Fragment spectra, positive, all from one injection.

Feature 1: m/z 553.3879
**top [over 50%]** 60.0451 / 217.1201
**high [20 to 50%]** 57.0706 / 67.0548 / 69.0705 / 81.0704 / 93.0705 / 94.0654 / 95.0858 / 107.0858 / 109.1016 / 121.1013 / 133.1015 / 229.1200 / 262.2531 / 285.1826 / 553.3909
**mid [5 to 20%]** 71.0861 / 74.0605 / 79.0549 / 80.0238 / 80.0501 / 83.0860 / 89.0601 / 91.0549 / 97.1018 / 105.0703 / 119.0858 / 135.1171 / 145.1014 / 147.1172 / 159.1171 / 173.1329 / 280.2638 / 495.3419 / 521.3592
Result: Small ions: 173.1329 C13H17+, 119.0858 C9H11+, 109.1016 C8H13+, 107.0858 C8H11+, 105.0703 C8H9+, 97.1018 C7H13+, 95.0858 C7H11+, 94.0654 C6H8N+, 93.0705 C7H9+, 91.0549 C7H7+, 89.0601 C4H9O2+, 83.0860 C6H11+, 81.0704 C6H9+, 80.0501 C5H6N+, 74.0605 C3H8NO+, 71.0861 C5H11+, 69.0705 C5H9+, 67.0548 C5H7+. Often a marker: 89.0601 (polyethylene glycol unit); isomers are possible. No confident formula. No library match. Retention 448 s.

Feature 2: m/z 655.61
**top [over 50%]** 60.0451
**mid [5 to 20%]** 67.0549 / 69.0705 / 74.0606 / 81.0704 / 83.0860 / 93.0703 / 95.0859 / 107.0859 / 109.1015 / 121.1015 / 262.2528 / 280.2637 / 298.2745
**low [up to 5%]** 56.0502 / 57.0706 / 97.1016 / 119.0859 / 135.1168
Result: Small ions: 109.1015 C8H13+, 107.0859 C8H11+, 95.0859 C7H11+, 93.0703 C7H9+, 83.0860 C6H11+, 81.0704 C6H9+, 74.0606 C3H8NO+, 69.0705 C5H9+. No confident formula. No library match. Retention 448 s.

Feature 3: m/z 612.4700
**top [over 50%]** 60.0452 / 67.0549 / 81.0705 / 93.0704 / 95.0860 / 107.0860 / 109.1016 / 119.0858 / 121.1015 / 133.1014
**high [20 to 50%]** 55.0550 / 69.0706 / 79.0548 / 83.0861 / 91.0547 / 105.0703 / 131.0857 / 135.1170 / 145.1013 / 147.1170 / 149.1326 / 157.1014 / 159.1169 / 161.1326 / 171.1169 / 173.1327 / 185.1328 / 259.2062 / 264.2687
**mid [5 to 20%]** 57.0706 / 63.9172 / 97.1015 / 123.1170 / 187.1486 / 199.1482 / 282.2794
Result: Ion formula C39H63O5+; adduct and structure open. What was isolated is the M+1 isotope of that ion. Retention 447 s.

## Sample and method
Species: Euphorbiaceae
MS platform: Q-Exactive Plus
Study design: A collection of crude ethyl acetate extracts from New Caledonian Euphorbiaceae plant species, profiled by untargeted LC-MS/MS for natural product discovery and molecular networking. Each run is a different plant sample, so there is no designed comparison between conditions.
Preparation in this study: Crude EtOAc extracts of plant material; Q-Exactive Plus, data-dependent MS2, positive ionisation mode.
Method: Q-Exactive Plus, ddMS2, positive mode
Setting: New Caledonia
Material: plant crude extract
Extract: ethyl acetate
Data set: New Caledonian Euphorbiaceae part1
